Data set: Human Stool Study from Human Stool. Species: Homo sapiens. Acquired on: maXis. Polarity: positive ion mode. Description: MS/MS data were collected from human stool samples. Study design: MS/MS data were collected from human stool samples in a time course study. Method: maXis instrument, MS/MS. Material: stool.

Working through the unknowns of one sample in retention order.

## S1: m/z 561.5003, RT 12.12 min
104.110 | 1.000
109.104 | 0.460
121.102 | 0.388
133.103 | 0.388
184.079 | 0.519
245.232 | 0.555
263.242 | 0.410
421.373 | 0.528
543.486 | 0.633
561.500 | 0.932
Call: Low-mass fragments fit 109.104 C8H13+.

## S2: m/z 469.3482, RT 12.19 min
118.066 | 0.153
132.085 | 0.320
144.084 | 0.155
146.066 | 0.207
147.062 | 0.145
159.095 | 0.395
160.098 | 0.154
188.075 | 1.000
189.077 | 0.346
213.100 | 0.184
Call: Ion formula probably C29H45N2O3+. This scan alone may not settle the call. Some main peaks are unassigned, so the spectrum may be mixed.

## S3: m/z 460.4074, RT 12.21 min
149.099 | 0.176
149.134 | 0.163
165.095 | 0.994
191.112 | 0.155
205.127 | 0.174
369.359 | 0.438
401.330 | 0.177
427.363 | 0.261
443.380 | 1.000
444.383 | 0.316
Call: Losses from the precursor: NH3 to 443.380. Low-mass fragments fit 149.134 C11H17+.

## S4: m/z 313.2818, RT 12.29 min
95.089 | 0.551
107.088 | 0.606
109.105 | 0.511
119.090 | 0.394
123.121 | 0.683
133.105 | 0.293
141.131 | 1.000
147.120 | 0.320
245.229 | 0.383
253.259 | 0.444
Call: Losses from the precursor: C2H4O2 to 253.259.

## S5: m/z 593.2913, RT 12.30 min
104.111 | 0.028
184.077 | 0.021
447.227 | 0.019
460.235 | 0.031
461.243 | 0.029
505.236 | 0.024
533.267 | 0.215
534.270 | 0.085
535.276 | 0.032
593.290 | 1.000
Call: Losses from the precursor: C2H4O2 to 533.267. Tentative formulas, best first: C26H45N2O13+ 0.08.

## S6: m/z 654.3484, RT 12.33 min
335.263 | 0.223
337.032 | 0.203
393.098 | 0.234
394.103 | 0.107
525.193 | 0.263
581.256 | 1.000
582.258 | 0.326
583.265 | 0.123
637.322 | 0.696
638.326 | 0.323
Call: Losses from the precursor: NH3 to 637.322. Tentative formulas, best first: C37H52NO7S+ 0.31; C40H48NO7+ 0.12.

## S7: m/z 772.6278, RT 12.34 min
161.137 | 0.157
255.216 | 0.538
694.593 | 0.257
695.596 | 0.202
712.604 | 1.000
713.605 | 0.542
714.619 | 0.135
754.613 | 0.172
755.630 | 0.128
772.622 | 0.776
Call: Losses from the precursor: H2O to 754.613, C2H4O2 to 712.604.

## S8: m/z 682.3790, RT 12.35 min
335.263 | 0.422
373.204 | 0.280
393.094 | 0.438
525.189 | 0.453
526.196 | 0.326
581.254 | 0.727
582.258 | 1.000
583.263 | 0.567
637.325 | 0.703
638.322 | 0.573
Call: Losses from the precursor: C2H7N to 637.325. Tentative formulas, best first: C35H56NO12+ 0.24.

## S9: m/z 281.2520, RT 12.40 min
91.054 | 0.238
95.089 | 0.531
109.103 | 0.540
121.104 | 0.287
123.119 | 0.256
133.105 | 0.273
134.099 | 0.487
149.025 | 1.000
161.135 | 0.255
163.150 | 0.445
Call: Low-mass fragments fit 163.150 C12H19+, 123.119 C9H15+, 109.103 C8H13+.

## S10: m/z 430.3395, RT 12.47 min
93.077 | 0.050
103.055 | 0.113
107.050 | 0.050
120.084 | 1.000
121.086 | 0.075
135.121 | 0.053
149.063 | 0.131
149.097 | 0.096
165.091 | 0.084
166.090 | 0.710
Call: Tentative formulas, best first: C24H48NO3S+ 0.09.

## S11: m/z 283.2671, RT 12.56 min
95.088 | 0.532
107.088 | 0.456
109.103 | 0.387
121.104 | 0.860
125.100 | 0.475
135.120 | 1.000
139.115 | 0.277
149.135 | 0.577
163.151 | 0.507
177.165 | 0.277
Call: The ion is C18H35O2+. This scan alone may not settle the call. Some main peaks are unassigned, so the spectrum may be mixed.

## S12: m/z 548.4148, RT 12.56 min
98.986 | 0.061 = H4O4P+
155.013 | 0.153
165.093 | 0.092 = C10H13O2+
376.398 | 1.000 = C26H50N+
377.402 | 0.331
394.410 | 0.307 = C26H52NO+
395.412 | 0.137
474.375 | 0.104 = C26H53NO4P+
530.403 | 0.120 = C29H57NO5P+
548.412 | 0.235 = precursor
Call: Probably LPE O-24:2, C29H58NO6P, as [M+H]+.

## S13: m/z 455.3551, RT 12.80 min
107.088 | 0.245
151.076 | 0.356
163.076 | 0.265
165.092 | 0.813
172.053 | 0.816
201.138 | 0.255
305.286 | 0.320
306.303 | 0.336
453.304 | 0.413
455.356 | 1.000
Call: Unassigned.

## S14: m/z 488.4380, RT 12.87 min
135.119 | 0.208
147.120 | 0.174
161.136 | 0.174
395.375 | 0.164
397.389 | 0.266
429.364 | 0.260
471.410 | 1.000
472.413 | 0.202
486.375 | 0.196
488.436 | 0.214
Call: Losses from the precursor: NH3 to 471.410, C3H9N to 429.364. Low-mass fragments fit 135.119 C10H15+.

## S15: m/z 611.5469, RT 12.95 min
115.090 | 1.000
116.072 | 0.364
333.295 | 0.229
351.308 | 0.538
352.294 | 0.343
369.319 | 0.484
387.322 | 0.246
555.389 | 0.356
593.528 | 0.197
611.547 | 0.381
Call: Low-mass fragments fit 116.072 C5H10NO2+.

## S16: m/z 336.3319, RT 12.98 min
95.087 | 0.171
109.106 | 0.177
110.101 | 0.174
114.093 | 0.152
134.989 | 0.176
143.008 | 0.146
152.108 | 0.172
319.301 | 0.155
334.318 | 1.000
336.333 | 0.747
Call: Low-mass fragments fit 114.093 C6H12NO+, 95.087 C7H11+.

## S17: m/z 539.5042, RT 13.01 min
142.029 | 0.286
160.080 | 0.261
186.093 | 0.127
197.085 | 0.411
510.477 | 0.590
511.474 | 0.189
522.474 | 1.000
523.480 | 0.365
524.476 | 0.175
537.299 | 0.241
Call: Losses from the precursor: C2H4 to 511.474.

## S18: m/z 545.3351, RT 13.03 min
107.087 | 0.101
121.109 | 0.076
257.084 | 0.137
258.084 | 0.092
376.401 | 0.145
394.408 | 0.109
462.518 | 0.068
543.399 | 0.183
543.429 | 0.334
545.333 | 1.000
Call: Low-mass fragments fit 107.087 C8H11+.

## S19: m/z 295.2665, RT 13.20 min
95.088 | 0.693
105.072 | 0.490 = C8H9+
107.088 | 0.461 = C8H11+
109.104 | 0.777
119.088 | 0.437 = C9H11+
121.103 | 0.562 = C9H13+
133.103 | 0.634 = C10H13+
147.119 | 1.000 = C11H15+
161.134 | 0.591 = C12H17+
245.229 | 0.498 = C18H29+
Call: C19H35O2+; most likely C19H34O2 as [M+H]+. No structure assigned. Class: Fatty Acyls.

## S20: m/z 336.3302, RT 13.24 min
95.087 | 0.038 = C7H11+
97.104 | 0.029
98.062 | 0.039 = C5H8NO+
109.104 | 0.028
140.108 | 0.034 = C8H14NO+
154.124 | 0.042 = C9H16NO+
168.141 | 0.035 = C10H18NO+
263.238 | 0.029 = C18H31O+
280.266 | 0.102 = C18H34NO+
336.329 | 1.000 = precursor
Call: Probably FA 18:2 amide of isobutylamine, C22H41NO, as [M+H]+. This scan alone may not settle the call.

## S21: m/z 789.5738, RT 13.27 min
357.284 | 0.019 = C24H37O2+
358.285 | 0.028
359.290 | 0.015 = C22H40NaO2+
397.276 | 0.061
398.282 | 0.026
415.286 | 0.071
416.287 | 0.019
433.288 | 0.013
787.555 | 0.020
789.573 | 1.000 = precursor
Call: Likely CC(CCC(=O)O)C1CCC2C3C(O)CC4CC(OC(=O)CCC(C)C5CCC6C7CCC8CC(O)CCC8(C)C7CC(O)C56C)CCC4(C)C3CCC12C or a close isomer (C48H78O7, [M+Na]+). Class: Steroids and steroid derivatives.
Ranked candidates for C48H78O7 [M+Na]+: CC(CCC(=O)O)C1CCC2C3C(O)CC4CC(OC(=O)CCC(C)C5CCC6C7CCC8CC(O)CCC8(C)C7CC(O)C56C)CCC4(C)C3CCC12C: 0.17 | CC(CCC(=O)OC1CCC2(C)C(CCC3C2CC(O)C2(C)C(C(C)CCC(=O)O)CCC32)C1)C1CCC2C3CCC4CC(O)CCC4(C)C3CC(O)C12C: 0.10 | CC(CCC(=O)OC1CCC2(C)C(C1)CC(O)C1C2CCC2(C)C(C(C)CCC(=O)O)CCC12)C1CCC2C3C(O)CC4CC(O)CCC4(C)C3CCC12C: 0.07 | CC(CCC(=O)OC1CC2CC(O)CCC2(C)C2CCC3(C)C(C(C)CCC(=O)O)CCC3C12)C1CCC2C3C(O)CC4CC(O)CCC4(C)C3CCC12C: 0.04 | CC(CCC(=O)OC1CCC2(C)C(CCC3C2CC(O)C2(C)C(C(C)CCC(=O)O)CCC32)C1)C1CCC2C3C(O)CC4CC(O)CCC4(C)C3CCC12C: 0.03 | something else: 0.59

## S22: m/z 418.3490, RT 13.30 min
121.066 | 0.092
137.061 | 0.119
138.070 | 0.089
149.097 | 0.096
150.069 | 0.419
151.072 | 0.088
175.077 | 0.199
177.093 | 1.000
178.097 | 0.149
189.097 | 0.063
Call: Tentative formulas, best first: C23H48NO5+ 0.11.

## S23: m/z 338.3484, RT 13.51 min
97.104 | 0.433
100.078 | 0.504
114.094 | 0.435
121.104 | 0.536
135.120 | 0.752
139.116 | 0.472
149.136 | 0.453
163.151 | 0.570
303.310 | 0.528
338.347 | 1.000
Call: Losses from the precursor: H2O + NH3 to 303.310. Low-mass fragments fit 100.078 C5H10NO+.

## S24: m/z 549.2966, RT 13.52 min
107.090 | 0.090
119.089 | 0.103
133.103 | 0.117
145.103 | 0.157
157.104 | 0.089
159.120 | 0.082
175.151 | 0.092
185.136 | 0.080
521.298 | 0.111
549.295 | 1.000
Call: No confident match or formula.

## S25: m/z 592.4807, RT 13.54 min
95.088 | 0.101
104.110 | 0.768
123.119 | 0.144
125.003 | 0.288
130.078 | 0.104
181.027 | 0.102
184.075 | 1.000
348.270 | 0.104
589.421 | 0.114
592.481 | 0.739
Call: Low-mass fragments fit 123.119 C9H15+.

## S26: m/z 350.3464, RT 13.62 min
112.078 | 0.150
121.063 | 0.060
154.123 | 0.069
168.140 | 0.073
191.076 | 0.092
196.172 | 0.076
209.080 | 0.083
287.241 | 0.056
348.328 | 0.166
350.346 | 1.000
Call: Ion formula probably C23H44NO+. This scan alone may not settle the call.

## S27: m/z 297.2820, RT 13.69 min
95.087 | 0.401 = C7H11+
97.103 | 0.405 = C7H13+
107.089 | 0.742
121.104 | 1.000 = C9H13+
122.106 | 0.385
135.118 | 0.519 = C10H15+
149.135 | 0.796
153.128 | 0.469 = C10H17O+
163.150 | 0.445 = C12H19+
247.245 | 0.485 = C18H31+
Call: A weak lead: FA 18:1 methyl ester, C19H36O2, [M+H]+.

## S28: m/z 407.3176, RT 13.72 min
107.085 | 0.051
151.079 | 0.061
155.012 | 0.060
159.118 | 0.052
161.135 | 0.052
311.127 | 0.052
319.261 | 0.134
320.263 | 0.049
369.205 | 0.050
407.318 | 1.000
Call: Not annotated.

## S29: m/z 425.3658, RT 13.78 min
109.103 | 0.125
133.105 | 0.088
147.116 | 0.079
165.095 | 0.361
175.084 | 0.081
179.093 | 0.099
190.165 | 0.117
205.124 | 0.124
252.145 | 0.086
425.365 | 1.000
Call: Low-mass fragments fit 109.103 C8H13+.

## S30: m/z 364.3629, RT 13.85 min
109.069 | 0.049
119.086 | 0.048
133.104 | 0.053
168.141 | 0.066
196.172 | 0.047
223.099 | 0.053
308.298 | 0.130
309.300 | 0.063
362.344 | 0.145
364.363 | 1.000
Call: Unassigned.

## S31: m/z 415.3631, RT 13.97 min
119.087 | 0.105 = C9H11+
123.086 | 0.117
151.077 | 1.000 = C9H11O2+
152.080 | 0.095
161.095 | 0.082 = C11H13O+
165.090 | 0.070 = C10H13O2+
177.093 | 0.465 = C11H13O2+
191.108 | 0.350 = C12H15O2+
205.124 | 0.123 = C13H17O2+
413.355 | 0.086
Call: Ion formula probably C28H47O2+. This scan alone may not settle the call.

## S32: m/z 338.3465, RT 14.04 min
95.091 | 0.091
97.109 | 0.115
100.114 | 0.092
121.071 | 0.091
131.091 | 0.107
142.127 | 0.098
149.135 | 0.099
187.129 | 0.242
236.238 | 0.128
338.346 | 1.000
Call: Ion formula probably C22H44NO+. This scan alone may not settle the call.

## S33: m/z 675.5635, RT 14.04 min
121.103 | 0.137 = C9H13+
135.119 | 0.129
201.166 | 0.130 = C15H21+
247.174 | 0.171
265.258 | 0.157
283.269 | 0.129
339.274 | 0.197
340.278 | 0.150
357.283 | 1.000 = C24H37O2+
358.286 | 0.405
Call: C42H75O6+; most likely C42H74O6 as [M+H]+. No structure assigned. This scan alone may not settle the call.
Ranked candidates for C42H74O6 [M+H]+: CCCCCCC(O)CCCCCCCCCCC(=O)OC1CCC2(C)C(CCC3C2CC(O)C2(C)C(C(C)CCC(=O)O)CCC32)C1 (in silico): 0.06 | CCCCCCC(O)CCCCCCCCCCC(=O)OC1CCC2(C)C(C1)CC(O)C1C2CCC2(C)C(C(C)CCC(=O)O)CCC12 (in silico): 0.04 | something else: 0.90

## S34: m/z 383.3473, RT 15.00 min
174.118 | 0.045
186.119 | 0.082
187.125 | 0.819 = C12H15N2+
188.128 | 0.141
199.126 | 0.064 = C13H15N2+
200.128 | 0.042
211.121 | 0.047
368.321 | 0.111
381.331 | 0.240
383.348 | 1.000 = precursor
Call: Ion formula probably C26H43N2+. This scan alone may not settle the call.
